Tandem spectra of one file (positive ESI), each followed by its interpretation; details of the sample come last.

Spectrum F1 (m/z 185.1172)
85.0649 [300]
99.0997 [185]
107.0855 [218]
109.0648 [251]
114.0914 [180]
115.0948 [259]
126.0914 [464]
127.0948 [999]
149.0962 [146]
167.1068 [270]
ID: Ion C10H17O3+, likely [M+H]+ of C10H16O3; structure open. Much of the strong signal is not assigned to this ion. It comes off at 253 s.

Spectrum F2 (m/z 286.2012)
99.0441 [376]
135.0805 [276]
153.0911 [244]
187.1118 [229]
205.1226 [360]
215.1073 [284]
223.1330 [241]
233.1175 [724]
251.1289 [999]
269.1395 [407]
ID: Tentative composition C15H28NO4+. (p = 0.65). It comes off at 266 s.
Assigned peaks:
- m/z 223.1330 C13H19O3+ (C2H9NO lost)
- m/z 205.1226 C13H17O2+ (C2H11NO2 lost)
- m/z 187.1118 C13H15O+ (C2H13NO3 lost)
- m/z 153.0911 C9H13O2+ (C6H15NO2 lost)
- m/z 135.0805 C9H11O+ (C6H17NO3 lost)
- m/z 99.0441 C5H7O2+ (C10H21NO2 lost)

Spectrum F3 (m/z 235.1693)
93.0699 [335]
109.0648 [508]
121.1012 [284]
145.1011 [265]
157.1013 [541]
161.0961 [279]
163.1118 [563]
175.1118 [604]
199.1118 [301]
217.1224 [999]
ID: Composition C15H23O2+; not identified further. (p = 1.00). It comes off at 275 s.
Assigned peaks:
- m/z 175.1118 C12H15O+ (C3H8O lost)
- m/z 163.1118 C11H15O+ (C4H8O lost)
- m/z 161.0961 C11H13O+ (C4H10O lost)
- m/z 157.1013 C12H13+ (C3H10O2 lost)
- m/z 145.1011 C11H13+ (C4H10O2 lost)
- m/z 109.0648 C7H9O+ (C8H14O lost)
- m/z 93.0699 C7H9+ (C8H14O2 lost)

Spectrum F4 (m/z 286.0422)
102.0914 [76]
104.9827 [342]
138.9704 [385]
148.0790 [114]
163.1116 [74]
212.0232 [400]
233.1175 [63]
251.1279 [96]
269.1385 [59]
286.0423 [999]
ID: No confident formula. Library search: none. It comes off at 293 s.

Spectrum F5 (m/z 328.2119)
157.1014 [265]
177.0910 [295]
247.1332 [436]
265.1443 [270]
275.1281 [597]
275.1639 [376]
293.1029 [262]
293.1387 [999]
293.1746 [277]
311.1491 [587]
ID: Tentative composition C17H30NO5+. (p = 0.67). It comes off at 297 s.
Assigned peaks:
- m/z 293.1746 C17H25O4+ (H2O + NH3 lost)
- m/z 275.1639 C17H23O3+ (2 H2O + NH3 lost)
- m/z 265.1443 C15H21O4+ (C2H9NO lost)
- m/z 247.1332 C15H19O3+ (C2H11NO2 lost)
- m/z 177.0910 C11H13O2+ (C6H17NO3 lost)
- m/z 157.1014 C12H13+ (C5H17NO5 lost)

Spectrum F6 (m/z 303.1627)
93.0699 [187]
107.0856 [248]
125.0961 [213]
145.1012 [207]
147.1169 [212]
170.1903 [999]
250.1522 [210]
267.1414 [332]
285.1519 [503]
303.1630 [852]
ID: Mass differences fit H2O to 285.1519, 2 H2O to 267.1414. Fragments with one fitting formula: 147.1169 C11H15+, 145.1012 C11H13+, 125.0961 C8H13O+, 107.0856 C8H11+, 93.0699 C7H9+. No confident formula. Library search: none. It comes off at 297 s.

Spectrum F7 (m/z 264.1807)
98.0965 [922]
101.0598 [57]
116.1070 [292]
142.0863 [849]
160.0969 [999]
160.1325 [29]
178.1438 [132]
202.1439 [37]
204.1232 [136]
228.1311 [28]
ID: Ion C12H26NO5+, likely [M+H]+ of C12H25NO5; structure open. (p = 0.74). It comes off at 304 s.
Assigned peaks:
- m/z 204.1232 C9H18NO4+ (C3H8O lost)
- m/z 178.1438 C8H20NO3+ (C4H6O2 lost)
- m/z 160.0969 C7H14NO3+ (C5H12O2 lost)
- m/z 142.0863 C7H12NO2+ (C5H14O3 lost)
- m/z 116.1070 C6H14NO+ (C6H12O4 lost)
- m/z 101.0598 C5H9O2+ (C7H17NO3 lost)
- m/z 98.0965 C6H12N+ (C6H14O5 lost)

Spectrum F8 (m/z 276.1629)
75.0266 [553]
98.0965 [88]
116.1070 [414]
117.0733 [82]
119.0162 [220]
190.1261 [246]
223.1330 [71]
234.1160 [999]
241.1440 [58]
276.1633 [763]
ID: Mass differences fit C3H6 to 234.1160. Candidate ion formulas, none certain: C13H26NO3S+ 0.85. Top candidate: [M+H]+ of C13H25NO3S. Under C13H26NO3S+: assigned ions: 234.1160 C10H20NO3S+, 190.1261 C9H20NOS+, 119.0162 C4H7O2S+, 117.0733 C6H13S+, 116.1070 C6H14NO+, 98.0965 C6H12N+, 75.0266 C3H7S+. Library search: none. It comes off at 305 s.

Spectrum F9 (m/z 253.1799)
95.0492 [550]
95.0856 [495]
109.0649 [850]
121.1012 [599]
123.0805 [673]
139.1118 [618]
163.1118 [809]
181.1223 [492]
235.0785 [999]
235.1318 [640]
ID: Ion C15H25O3+, likely [M+H]+ of C15H24O3; structure open. (p = 0.92). It comes off at 309 s.
Chance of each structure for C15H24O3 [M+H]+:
- Walleminone, C=C1CC(O)C(O)C(C)C(=O)CC2C1CC2(C)C (4%)
- CC(C=CC1(O)C(C)CC(=O)CC1(C)C)=CCO (4%)
- CC(C=CC12OC(CC1(C)C)CC2(C)O)=CCO (4%)
- not listed (88%)
Assigned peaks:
- m/z 181.1223 C11H17O2+ (C4H8O lost)
- m/z 163.1118 C11H15O+ (C4H10O2 lost)
- m/z 139.1118 C9H15O+ (C6H10O2 lost)
- m/z 109.0649 C7H9O+ (C8H16O2 lost)
- m/z 95.0856 C7H11+ (C8H14O3 lost)
- m/z 95.0492 C6H7O+ (C9H18O2 lost)

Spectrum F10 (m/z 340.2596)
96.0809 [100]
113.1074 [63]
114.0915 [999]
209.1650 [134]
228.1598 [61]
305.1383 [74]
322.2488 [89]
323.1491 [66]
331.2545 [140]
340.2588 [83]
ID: Ion C18H34N3O3+, likely [M+H]+ of C18H33N3O3; structure open. (p = 0.89). It comes off at 312 s.
Chance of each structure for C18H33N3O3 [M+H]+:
- O=C1CCCCCNC(=O)CCCCCNC(=O)CCCCCN1 (25%)
- not listed (75%)
Assigned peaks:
- m/z 340.2588 precursor
- m/z 322.2488 C18H32N3O2+ (H2O lost)
- m/z 228.1598 C12H22NO3+ (C6H12N2 lost)
- m/z 209.1650 C12H21N2O+ (C6H13NO2 lost)
- m/z 114.0915 C6H12NO+
- m/z 113.1074 C6H13N2+
- m/z 96.0809 C6H10N+

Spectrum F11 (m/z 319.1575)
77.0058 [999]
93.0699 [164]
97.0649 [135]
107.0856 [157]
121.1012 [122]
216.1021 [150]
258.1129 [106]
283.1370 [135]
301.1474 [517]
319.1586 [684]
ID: Tentative composition C15H27O5S+. This ion alone may not settle the call. (p = 0.72). It comes off at 313 s.
Assigned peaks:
- m/z 319.1586 precursor
- m/z 301.1474 C15H25O4S+ (H2O lost)
- m/z 283.1370 C15H23O3S+ (2 H2O lost)
- m/z 107.0856 C8H11+
- m/z 97.0649 C6H9O+
- m/z 93.0699 C7H9+
- m/z 77.0058 C2H5OS+

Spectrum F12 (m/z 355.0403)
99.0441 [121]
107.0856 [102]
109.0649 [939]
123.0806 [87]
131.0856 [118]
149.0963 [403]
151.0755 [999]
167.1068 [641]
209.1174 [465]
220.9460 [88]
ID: Fragments with one fitting formula: 151.0755 C9H11O2+, 149.0963 C10H13O+, 131.0856 C10H11+, 109.0649 C7H9O+, 107.0856 C8H11+, 99.0441 C5H7O2+. Candidate ion formulas, none certain: C13H16BrN4O3+ 0.21; C16H16ClO5S+ 0.11. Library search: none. It comes off at 315 s.

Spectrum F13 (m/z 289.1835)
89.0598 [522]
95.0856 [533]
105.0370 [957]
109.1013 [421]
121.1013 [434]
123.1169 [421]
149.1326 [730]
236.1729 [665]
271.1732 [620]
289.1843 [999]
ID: Ion C15H29O3S+, likely [M+H]+ of C15H28O3S; structure open. A better scan would help confirm this. (p = 0.72). It comes off at 316 s.
Assigned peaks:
- m/z 289.1843 precursor
- m/z 271.1732 C15H27O2S+ (H2O lost)
- m/z 149.1326 C11H17+ (C4H12O3S lost)
- m/z 123.1169 C9H15+ (C6H14O3S lost)
- m/z 109.1013 C8H13+ (C7H16O3S lost)
- m/z 105.0370 C4H9OS+ (C11H20O2 lost)
- m/z 95.0856 C7H11+ (C8H18O3S lost)

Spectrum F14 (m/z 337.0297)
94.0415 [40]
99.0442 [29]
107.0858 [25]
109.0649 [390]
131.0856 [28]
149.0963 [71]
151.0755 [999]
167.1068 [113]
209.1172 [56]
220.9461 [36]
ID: Fragments with one fitting formula: 109.0649 C7H9O+. Candidate ion formulas, none certain: C13H14BrN4O2+ 0.36; C16H14ClO4S+ 0.09. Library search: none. It comes off at 319 s.

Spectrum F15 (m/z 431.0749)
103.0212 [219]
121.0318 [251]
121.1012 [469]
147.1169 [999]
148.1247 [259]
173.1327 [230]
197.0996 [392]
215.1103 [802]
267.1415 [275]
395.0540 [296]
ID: Mass differences fit 2 H2O to 395.0540. Fragments with one fitting formula: 173.1327 C13H17+, 147.1169 C11H15+. Candidate ion formulas, none certain: C16H19N2O10S+ 0.15. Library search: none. It comes off at 331 s.

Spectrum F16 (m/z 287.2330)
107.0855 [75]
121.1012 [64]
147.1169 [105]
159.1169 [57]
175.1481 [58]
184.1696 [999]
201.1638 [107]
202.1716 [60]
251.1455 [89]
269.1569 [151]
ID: [M+H]+ of C15H30N2O3; a weak lead is carboxymethyl-dimethyl-[3-(octanoylamino)propyl]azanium, CCCCCCCC(=O)NCCC[N+](C)(C)CC(=O)[O-] or something close to it. (p = 0.51). It comes off at 335 s.
Chance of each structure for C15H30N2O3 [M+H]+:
- carboxymethyl-dimethyl-[3-(octanoylamino)propyl]azanium, CCCCCCCC(=O)NCCC[N+](C)(C)CC(=O)[O-] (29%)
- not listed (71%)
Assigned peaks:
- m/z 184.1696 C11H22NO+ (C4H9NO2 lost)
- m/z 175.1481 C13H19+ (C2H12N2O3 lost)
- m/z 159.1169 C12H15+ (C3H16N2O3 lost)
- m/z 147.1169 C11H15+ (C4H16N2O3 lost)
- m/z 107.0855 C8H11+ (C7H20N2O3 lost)

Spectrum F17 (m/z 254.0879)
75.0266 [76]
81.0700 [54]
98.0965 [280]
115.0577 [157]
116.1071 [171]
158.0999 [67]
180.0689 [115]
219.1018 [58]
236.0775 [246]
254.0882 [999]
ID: Mass differences fit H2O to 236.0775. Candidate ion formulas, none certain: C9H20NO3S2+ 0.29. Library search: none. It comes off at 337 s.

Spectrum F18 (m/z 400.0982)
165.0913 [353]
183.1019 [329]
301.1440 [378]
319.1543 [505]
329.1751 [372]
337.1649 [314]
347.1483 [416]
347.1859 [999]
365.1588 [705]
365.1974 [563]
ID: Fragments with one fitting formula: 165.0913 C10H13O2+. No confident formula. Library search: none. It comes off at 344 s.

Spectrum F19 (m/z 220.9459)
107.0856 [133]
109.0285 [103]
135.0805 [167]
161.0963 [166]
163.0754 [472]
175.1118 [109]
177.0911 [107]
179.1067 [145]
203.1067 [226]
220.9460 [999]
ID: No confident formula. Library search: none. It comes off at 345 s.

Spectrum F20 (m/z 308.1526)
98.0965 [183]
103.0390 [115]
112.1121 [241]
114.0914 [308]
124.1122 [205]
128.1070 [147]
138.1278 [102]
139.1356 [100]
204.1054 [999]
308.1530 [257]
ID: Tentative composition C13H26NO5S+. This ion alone may not settle the call. (p = 0.84). It comes off at 361 s.
Assigned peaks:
- m/z 308.1530 precursor
- m/z 204.1054 C9H18NO2S+ (C4H8O3 lost)
- m/z 138.1278 C9H16N+ (C4H10O5S lost)
- m/z 128.1070 C7H14NO+ (C6H12O4S lost)
- m/z 124.1122 C8H14N+ (C5H12O5S lost)
- m/z 114.0914 C6H12NO+ (C7H14O4S lost)
- m/z 112.1121 C7H14N+ (C6H12O5S lost)
- m/z 103.0390 C4H7O3+
- m/z 98.0965 C6H12N+

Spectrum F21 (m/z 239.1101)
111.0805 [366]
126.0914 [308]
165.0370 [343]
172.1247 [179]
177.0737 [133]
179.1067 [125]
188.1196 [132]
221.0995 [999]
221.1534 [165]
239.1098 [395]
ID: Ion C13H19O2S+, likely [M+H]+ of C13H18O2S; structure open. (p = 0.82). It comes off at 371 s.
Assigned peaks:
- m/z 239.1098 precursor
- m/z 221.0995 C13H17OS+ (H2O lost)
- m/z 188.1196 C13H16O+•
- m/z 179.1067 C11H15O2+ (C2H4S lost)
- m/z 177.0737 C11H13S+ (C2H6O2 lost)
- m/z 172.1247 C13H16+•
- m/z 165.0370 C9H9OS+ (C4H10O lost)
- m/z 111.0805 C7H11O+ (C6H8OS lost)

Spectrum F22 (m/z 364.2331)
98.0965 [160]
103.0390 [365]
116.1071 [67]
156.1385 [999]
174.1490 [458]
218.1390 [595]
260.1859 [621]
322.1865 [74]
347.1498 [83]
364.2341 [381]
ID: Ion C17H34NO7+, likely [M+H]+ of C17H33NO7; structure open. (p = 0.82). It comes off at 374 s.
Assigned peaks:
- m/z 364.2341 precursor
- m/z 322.1865 C14H28NO7+ (C3H6 lost)
- m/z 260.1859 C13H26NO4+ (C4H8O3 lost)
- m/z 218.1390 C10H20NO4+ (C7H14O3 lost)
- m/z 174.1490 C9H20NO2+ (C8H14O5 lost)
- m/z 156.1385 C9H18NO+
- m/z 116.1071 C6H14NO+
- m/z 103.0390 C4H7O3+
- m/z 98.0965 C6H12N+

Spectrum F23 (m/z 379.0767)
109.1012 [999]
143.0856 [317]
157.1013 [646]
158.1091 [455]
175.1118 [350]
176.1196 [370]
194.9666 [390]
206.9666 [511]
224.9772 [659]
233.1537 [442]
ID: Fragments with one fitting formula: 157.1013 C12H13+, 143.0856 C11H11+, 109.1012 C8H13+. Candidate ion formulas, none certain: C19H20ClO4S+ 0.41. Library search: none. It comes off at 375 s.

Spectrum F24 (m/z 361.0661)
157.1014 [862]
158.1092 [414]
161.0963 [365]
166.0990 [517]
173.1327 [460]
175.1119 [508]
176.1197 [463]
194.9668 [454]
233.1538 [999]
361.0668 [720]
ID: Fragments with one fitting formula: 157.1014 C12H13+. No confident formula. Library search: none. It comes off at 375 s.

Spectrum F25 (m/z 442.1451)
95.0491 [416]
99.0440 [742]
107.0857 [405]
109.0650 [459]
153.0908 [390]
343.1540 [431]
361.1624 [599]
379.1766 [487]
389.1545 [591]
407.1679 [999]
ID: Fragments with one fitting formula: 109.0650 C7H9O+, 107.0857 C8H11+, 99.0440 C5H7O2+, 95.0491 C6H7O+. No confident formula. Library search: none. It comes off at 377 s.

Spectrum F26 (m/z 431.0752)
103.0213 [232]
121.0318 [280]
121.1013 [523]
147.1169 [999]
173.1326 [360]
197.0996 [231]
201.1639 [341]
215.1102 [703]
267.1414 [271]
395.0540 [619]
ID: Mass differences fit 2 H2O to 395.0540. Fragments with one fitting formula: 173.1326 C13H17+, 147.1169 C11H15+. Candidate ion formulas, none certain: C16H19N2O10S+ 0.29. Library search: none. It comes off at 390 s.

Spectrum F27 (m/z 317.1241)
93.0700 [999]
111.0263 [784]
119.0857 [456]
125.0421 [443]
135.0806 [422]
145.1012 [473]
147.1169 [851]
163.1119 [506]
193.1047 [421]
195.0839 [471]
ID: Tentative composition C15H25O3S2+. (p = 0.56). It comes off at 393 s.
Assigned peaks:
- m/z 195.0839 C11H15OS+ (C4H10O2S lost)
- m/z 193.1047 C12H17S+ (C3H8O3S lost)
- m/z 163.1119 C11H15O+ (C4H10O2S2 lost)
- m/z 147.1169 C11H15+ (C4H10O3S2 lost)
- m/z 145.1012 C11H13+ (C4H12O3S2 lost)
- m/z 135.0806 C9H11O+ (C6H14O2S2 lost)
- m/z 125.0421 C7H9S+ (C8H16O3S lost)
- m/z 119.0857 C9H11+ (C6H14O3S2 lost)
- m/z 111.0263 C6H7S+
- m/z 93.0700 C7H9+

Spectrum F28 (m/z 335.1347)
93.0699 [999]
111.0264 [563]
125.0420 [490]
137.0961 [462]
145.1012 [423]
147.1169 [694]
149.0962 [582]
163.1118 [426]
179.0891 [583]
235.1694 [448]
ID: Candidate ion formulas, none certain: C15H27O4S2+ 0.54. Top candidate: [M+H]+ of C15H26O4S2. Under C15H27O4S2+: peaks explained: 235.1694 C15H23O2+, 179.0891 C11H15S+, 163.1118 C11H15O+, 149.0962 C10H13O+, 147.1169 C11H15+, 145.1012 C11H13+, 137.0961 C9H13O+, 125.0420 C7H9S+, 111.0264 C6H7S+, 93.0699 C7H9+. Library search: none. It comes off at 396 s.

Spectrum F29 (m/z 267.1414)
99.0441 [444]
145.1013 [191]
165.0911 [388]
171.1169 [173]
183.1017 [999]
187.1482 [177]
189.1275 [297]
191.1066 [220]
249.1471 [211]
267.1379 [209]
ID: Composition C15H23O2S+; not identified further. A better scan would help confirm this. (p = 0.95). It comes off at 412 s.
Assigned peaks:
- m/z 191.1066 C12H15O2+ (C3H8S lost)
- m/z 189.1275 C13H17O+ (C2H6OS lost)
- m/z 187.1482 C14H19+ (CH4O2S lost)
- m/z 171.1169 C13H15+ (C2H8O2S lost)
- m/z 165.0911 C10H13O2+ (C5H10S lost)
- m/z 145.1013 C11H13+ (C4H10O2S lost)
- m/z 99.0441 C5H7O2+ (C10H16S lost)

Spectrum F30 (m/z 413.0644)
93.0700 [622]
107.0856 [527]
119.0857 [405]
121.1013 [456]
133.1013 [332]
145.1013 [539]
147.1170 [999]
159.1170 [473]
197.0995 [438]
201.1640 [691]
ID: Candidate ion formulas, none certain: C16H22BrN4O2S+ 0.58. Top candidate: [M+H]+ of C16H21BrN4O2S. Under C16H22BrN4O2S+: fragments: 197.0995 C11H17OS+, 159.1170 C12H15+, 147.1170 C11H15+, 145.1013 C11H13+, 133.1013 C10H13+, 119.0857 C9H11+, 107.0856 C8H11+, 93.0700 C7H9+. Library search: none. It comes off at 415 s.

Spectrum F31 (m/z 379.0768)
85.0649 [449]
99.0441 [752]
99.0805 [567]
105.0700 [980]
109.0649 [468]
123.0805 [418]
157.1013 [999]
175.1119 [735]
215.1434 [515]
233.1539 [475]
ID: Fragments with one fitting formula: 157.1013 C12H13+, 109.0649 C7H9O+, 105.0700 C8H9+, 99.0805 C6H11O+, 99.0441 C5H7O2+, 85.0649 C5H9O+. Candidate ion formulas, none certain: C19H20ClO4S+ 0.11. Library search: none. It comes off at 422 s.

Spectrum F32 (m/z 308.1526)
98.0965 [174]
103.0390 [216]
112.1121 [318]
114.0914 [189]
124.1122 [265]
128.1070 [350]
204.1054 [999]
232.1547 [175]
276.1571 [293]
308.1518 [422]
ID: Candidate ion formulas, none certain: C13H26NO5S+ 0.77. Top candidate: [M+H]+ of C13H25NO5S. Under C13H26NO5S+: peaks explained: 232.1547 C11H22NO4+, 204.1054 C9H18NO2S+, 128.1070 C7H14NO+, 124.1122 C8H14N+, 114.0914 C6H12NO+, 112.1121 C7H14N+, 103.0390 C4H7O3+, 98.0965 C6H12N+. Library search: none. It comes off at 432 s.

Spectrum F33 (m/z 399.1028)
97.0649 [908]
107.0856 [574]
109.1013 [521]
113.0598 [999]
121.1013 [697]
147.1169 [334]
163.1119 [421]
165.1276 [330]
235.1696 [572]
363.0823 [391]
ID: Mass differences fit 2 H2O to 363.0823. Fragments with one fitting formula: 165.1276 C11H17O+, 163.1119 C11H15O+, 147.1169 C11H15+, 113.0598 C6H9O2+, 109.1013 C8H13+, 107.0856 C8H11+, 97.0649 C6H9O+. Candidate ion formulas, none certain: C16H19N2O10+ 0.11. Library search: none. It comes off at 434 s.

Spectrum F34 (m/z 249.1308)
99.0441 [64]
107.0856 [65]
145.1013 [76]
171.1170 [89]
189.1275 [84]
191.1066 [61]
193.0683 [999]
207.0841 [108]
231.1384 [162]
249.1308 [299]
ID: Tentative composition C15H21OS+. This spectrum alone may not be enough to confirm it. (p = 0.57). It comes off at 437 s.
Assigned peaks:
- m/z 249.1308 precursor
- m/z 207.0841 C12H15OS+ (C3H6 lost)
- m/z 193.0683 C11H13OS+ (C4H8 lost)
- m/z 189.1275 C13H17O+ (C2H4S lost)
- m/z 171.1170 C13H15+ (C2H6OS lost)
- m/z 145.1013 C11H13+ (C4H8OS lost)
- m/z 107.0856 C8H11+ (C7H10OS lost)

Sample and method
Source given for the study: environmental samples
Acquired on: Q Exactive
Study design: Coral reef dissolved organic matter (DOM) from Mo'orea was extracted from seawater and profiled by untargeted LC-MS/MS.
Material: seawater DOM (PPL extract)
Method: Q Exactive LC-MS/MS, PPL extract
Setting: coral reef, Mo'orea
Study: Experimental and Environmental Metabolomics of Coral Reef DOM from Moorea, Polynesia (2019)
